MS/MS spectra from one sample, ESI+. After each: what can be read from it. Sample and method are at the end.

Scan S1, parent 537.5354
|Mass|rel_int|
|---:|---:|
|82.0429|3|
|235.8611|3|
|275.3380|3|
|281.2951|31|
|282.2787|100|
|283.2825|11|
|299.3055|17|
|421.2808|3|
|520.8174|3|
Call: Tentatively N-[2-(hexadecanoylamino)ethyl]hexadecanamide, CCCCCCCCCCCCCCCC(=O)NCCNC(=O)CCCCCCCCCCCCCCC or a related isomer (C34H68N2O2, [M+H]+). Class: Fatty Acyls. Observed at 4.9 min.
Possible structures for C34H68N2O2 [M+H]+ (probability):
45% N-[2-(hexadecanoylamino)ethyl]hexadecanamide, CCCCCCCCCCCCCCCC(=O)NCCNC(=O)CCCCCCCCCCCCCCC
55% none of these
Fragment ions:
m/z 281.2951 C18H37N2+
m/z 282.2787 C18H36NO+
m/z 299.3055 C18H39N2O+

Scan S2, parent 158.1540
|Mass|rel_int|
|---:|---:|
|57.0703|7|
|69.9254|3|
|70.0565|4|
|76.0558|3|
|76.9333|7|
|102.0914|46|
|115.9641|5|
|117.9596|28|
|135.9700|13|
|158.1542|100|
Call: Likely formula C9H19NO ([M+H]+, ion C9H20NO+). Observed at 4.9 min.

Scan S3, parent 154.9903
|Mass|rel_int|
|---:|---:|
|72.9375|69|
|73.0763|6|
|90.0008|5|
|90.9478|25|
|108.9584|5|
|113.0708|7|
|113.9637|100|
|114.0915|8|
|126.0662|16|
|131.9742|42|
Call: Likely inorganic or metal-containing ion. Observed at 5.0 min.

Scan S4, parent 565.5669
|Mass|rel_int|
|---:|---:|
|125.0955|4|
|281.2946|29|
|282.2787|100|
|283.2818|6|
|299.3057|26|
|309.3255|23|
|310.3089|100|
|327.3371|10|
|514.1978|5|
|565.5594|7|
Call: The ion is C36H73N2O2+. Class: Fatty Acyls. Observed at 5.0 min.
Fragment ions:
m/z 125.0955 C8H13O+
m/z 281.2946 C18H37N2+
m/z 282.2787 C18H36NO+
m/z 299.3057 C18H39N2O+
m/z 309.3255 C20H41N2+
m/z 327.3371 C20H43N2O+

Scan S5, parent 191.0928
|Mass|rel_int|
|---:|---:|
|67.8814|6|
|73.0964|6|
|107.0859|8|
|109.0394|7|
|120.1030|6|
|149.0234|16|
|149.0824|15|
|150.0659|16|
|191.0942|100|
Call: The ion is C9H11N4O+. Observed at 5.1 min.
Fragment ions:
m/z 109.0394 C5H5N2O+ (loss of C4H6N2)
m/z 149.0824 C7H9N4+ (loss of C2H2O)
m/z 150.0659 C7H8N3O+ (loss of C2H3N)
m/z 191.0942 C9H11N4O+ precursor

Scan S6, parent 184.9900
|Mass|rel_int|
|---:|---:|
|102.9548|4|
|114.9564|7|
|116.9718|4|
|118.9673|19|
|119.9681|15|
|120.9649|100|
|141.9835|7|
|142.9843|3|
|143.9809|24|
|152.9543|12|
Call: Likely inorganic or metal-containing ion. Observed at 5.1 min.

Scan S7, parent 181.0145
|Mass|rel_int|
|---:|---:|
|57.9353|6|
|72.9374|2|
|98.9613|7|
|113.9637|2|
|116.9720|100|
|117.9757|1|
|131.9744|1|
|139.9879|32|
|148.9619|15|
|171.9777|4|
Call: Likely inorganic or metal-containing ion. Observed at 5.2 min.

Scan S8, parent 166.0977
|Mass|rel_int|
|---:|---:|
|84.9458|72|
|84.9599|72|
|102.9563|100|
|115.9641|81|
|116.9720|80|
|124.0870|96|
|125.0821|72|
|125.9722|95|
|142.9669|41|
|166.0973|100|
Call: Best ion formula, uncertain: C8H12N3O+. Some main peaks are unassigned, so the spectrum may be mixed. Observed at 5.2 min.

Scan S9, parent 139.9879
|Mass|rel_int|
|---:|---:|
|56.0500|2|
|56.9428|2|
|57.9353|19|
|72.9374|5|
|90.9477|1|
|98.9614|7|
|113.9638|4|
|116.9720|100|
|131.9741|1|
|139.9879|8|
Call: Likely inorganic or metal-containing ion. Observed at 5.2 min.

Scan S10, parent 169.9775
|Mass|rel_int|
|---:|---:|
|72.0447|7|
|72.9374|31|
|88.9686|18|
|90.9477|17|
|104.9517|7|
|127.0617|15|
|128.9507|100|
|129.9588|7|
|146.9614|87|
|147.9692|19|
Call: Likely inorganic or metal-containing ion. Observed at 5.2 min.

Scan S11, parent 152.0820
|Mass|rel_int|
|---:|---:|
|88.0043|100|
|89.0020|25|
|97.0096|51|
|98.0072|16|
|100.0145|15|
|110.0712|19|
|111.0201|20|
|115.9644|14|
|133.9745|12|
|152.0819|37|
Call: Best ion formula, uncertain: C7H10N3O+. Some main peaks are unassigned, so the spectrum may be mixed. Observed at 5.3 min.

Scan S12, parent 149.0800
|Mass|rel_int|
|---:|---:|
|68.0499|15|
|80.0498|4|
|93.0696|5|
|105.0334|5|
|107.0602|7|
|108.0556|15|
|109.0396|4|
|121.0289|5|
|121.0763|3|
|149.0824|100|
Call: Formula: undetermined. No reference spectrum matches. Observed at 5.3 min.

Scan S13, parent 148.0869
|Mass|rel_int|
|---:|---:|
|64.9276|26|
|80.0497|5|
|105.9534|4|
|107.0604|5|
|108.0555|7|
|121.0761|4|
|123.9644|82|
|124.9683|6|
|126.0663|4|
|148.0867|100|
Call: Likely formula C8H9N3 ([M+H]+, ion C8H10N3+). Some main peaks are unassigned, so the spectrum may be mixed. Observed at 5.3 min.

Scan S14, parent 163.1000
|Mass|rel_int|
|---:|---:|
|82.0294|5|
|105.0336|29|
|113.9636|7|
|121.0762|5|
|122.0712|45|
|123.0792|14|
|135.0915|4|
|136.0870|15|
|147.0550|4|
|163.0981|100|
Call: Best ion formula, uncertain: C8H11N4+. Observed at 5.3 min.
Fragment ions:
m/z 121.0762 C7H9N2+ (loss of CH2N2)
m/z 122.0712 C6H8N3+ (loss of C2H3N)
m/z 123.0792 C6H9N3+•
m/z 136.0870 C7H10N3+ (loss of HCN)
m/z 163.0981 C8H11N4+ precursor

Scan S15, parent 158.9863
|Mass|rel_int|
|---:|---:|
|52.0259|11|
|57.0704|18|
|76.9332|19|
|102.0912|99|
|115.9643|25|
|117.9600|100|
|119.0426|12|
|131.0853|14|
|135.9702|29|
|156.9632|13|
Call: Likely inorganic or metal-containing ion. Observed at 5.4 min.

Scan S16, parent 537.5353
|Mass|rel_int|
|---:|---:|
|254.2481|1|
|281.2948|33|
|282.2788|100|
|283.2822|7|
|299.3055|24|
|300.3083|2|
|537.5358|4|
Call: Tentatively N-[2-(hexadecanoylamino)ethyl]hexadecanamide, CCCCCCCCCCCCCCCC(=O)NCCNC(=O)CCCCCCCCCCCCCCC or a related isomer (C34H68N2O2, [M+H]+). Class: Fatty Acyls. Observed at 5.4 min.
Possible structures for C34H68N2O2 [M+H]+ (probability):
46% N-[2-(hexadecanoylamino)ethyl]hexadecanamide, CCCCCCCCCCCCCCCC(=O)NCCNC(=O)CCCCCCCCCCCCCCC
54% none of these
Fragment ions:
m/z 281.2948 C18H37N2+
m/z 282.2788 C18H36NO+
m/z 299.3055 C18H39N2O+
m/z 537.5358 C34H69N2O2+ precursor

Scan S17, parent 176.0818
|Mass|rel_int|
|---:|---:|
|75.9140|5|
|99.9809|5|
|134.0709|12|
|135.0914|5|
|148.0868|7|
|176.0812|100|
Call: Likely formula C9H9N3O ([M+H]+, ion C9H10N3O+). Observed at 5.4 min.
Fragment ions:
m/z 134.0709 C7H8N3+ (loss of C2H2O)
m/z 148.0868 C8H10N3+ (loss of CO)
m/z 176.0812 C9H10N3O+ precursor

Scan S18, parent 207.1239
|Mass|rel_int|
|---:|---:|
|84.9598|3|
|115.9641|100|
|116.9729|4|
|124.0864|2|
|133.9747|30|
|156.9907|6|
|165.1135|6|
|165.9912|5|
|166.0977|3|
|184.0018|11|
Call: Best ion formula, uncertain: C10H15N4O+. This ion alone may not settle the call. Some main peaks are unassigned, so the spectrum may be mixed. Observed at 5.4 min.

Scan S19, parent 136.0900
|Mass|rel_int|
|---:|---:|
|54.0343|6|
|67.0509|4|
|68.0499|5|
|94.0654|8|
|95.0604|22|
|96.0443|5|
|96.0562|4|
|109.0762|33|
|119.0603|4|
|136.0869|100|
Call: Formula: undetermined. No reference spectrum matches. Observed at 5.4 min.

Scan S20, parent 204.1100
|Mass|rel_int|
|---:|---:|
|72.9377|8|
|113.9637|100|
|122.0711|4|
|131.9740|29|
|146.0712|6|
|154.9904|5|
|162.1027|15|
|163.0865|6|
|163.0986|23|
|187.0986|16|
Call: Formula: undetermined. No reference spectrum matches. Observed at 5.5 min.

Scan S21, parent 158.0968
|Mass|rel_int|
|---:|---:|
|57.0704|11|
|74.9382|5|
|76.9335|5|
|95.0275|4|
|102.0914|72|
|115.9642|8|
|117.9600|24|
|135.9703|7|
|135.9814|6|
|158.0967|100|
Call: Formula: undetermined. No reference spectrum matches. Observed at 5.5 min.

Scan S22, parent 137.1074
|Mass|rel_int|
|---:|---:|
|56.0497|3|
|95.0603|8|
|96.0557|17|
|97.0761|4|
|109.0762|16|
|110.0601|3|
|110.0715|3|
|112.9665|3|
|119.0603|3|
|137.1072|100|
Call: The ion is C8H13N2+. Observed at 5.5 min.
Possible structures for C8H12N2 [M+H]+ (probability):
7% 2-ethyl-3,5-dimethylpyrazine, CCc1ncc(C)nc1C
6% 2,3,5,6-Tetramethylpyrazine, Cc1nc(C)c(C)nc1C
6% 3-Ethyl-2,5-dimethylpyrazine, CCc1nc(C)cnc1C
4% 2-Isopropyl-5-methylpyrazine, Cc1cnc(C(C)C)cn1
3% 5-Ethyl-2,3-dimethylpyrazine, CCc1cnc(C)c(C)n1
74% none of these
Fragment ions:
m/z 56.0497 C3H6N+ (loss of C5H7N)
m/z 95.0603 C5H7N2+ (loss of C3H6)
m/z 97.0761 C5H9N2+ (loss of C3H4)
m/z 109.0762 C6H9N2+ (loss of C2H4)
m/z 137.1072 C8H13N2+ precursor

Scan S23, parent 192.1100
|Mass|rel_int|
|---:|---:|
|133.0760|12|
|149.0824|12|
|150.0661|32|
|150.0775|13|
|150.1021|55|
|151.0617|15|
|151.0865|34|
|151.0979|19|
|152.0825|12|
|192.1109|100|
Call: Formula: undetermined. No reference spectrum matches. Observed at 5.5 min.

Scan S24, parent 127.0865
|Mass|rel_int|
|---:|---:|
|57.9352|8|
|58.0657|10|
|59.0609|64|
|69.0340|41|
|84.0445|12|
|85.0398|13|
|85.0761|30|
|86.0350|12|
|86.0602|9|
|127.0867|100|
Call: Likely formula C6H10N2O ([M+H]+, ion C6H11N2O+). Observed at 5.5 min.
Possible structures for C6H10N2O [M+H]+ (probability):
26% 2,4-dimethyl-4,5-dihydro-1H-pyrimidin-6-one, CC1=NC(C)CC(=O)N1
6% 2-methyl-1,4,5,6-tetrahydro-1,3-diazepin-7-one, CC1=NCCCC(=O)N1
68% none of these
Fragment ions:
m/z 58.0657 C3H8N+ (loss of C3H3NO)
m/z 59.0609 C2H7N2+ (loss of C4H4O)
m/z 69.0340 C4H5O+ (loss of C2H6N2)
m/z 84.0445 C4H6NO+ (loss of C2H5N)
m/z 85.0398 C3H5N2O+ (loss of C3H6)
m/z 85.0761 C4H9N2+ (loss of C2H2O)
m/z 86.0602 C4H8NO+ (loss of C2H3N)
m/z 127.0867 C6H11N2O+ precursor

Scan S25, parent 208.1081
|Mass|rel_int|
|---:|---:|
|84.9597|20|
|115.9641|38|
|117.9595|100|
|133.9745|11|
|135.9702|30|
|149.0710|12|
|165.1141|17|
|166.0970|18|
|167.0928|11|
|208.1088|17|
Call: Best ion formula, uncertain: C10H14N3O2+. The call may need more than this one scan. Some main peaks are unassigned, so the spectrum may be mixed. Observed at 5.5 min.

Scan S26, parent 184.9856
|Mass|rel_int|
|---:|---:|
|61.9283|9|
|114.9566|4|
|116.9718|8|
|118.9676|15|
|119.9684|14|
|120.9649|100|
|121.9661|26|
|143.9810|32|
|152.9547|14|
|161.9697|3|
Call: Likely inorganic or metal-containing ion. Observed at 5.6 min.

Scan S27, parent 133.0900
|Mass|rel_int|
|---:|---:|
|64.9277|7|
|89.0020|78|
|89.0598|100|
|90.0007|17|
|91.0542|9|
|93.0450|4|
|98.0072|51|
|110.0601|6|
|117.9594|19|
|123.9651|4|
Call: Formula: undetermined. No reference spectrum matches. Observed at 5.7 min.

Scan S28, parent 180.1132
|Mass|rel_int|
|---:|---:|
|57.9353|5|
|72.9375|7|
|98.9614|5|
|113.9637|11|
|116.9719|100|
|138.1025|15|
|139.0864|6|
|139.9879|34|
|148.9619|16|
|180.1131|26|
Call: Best ion formula, uncertain: C9H14N3O+. A better scan would help confirm this. Some main peaks are unassigned, so the spectrum may be mixed. Observed at 5.7 min.

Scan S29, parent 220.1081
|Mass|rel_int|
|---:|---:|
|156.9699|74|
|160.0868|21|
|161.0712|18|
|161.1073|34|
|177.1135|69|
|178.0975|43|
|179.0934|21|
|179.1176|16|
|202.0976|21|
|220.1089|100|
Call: Best ion formula, uncertain: C14H15NNa+. This ion alone may not settle the call. Observed at 5.7 min.

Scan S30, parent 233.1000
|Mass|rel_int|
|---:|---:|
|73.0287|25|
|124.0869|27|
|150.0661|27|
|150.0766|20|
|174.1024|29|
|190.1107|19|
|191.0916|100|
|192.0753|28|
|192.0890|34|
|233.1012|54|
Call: Best ion formula, uncertain: C9H14N4NaO2+. This ion alone may not settle the call. Observed at 5.7 min.

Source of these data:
Instrument: Q Exactive
Sample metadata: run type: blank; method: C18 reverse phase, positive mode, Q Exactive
Title: ONR Primary - Stool
MassIVE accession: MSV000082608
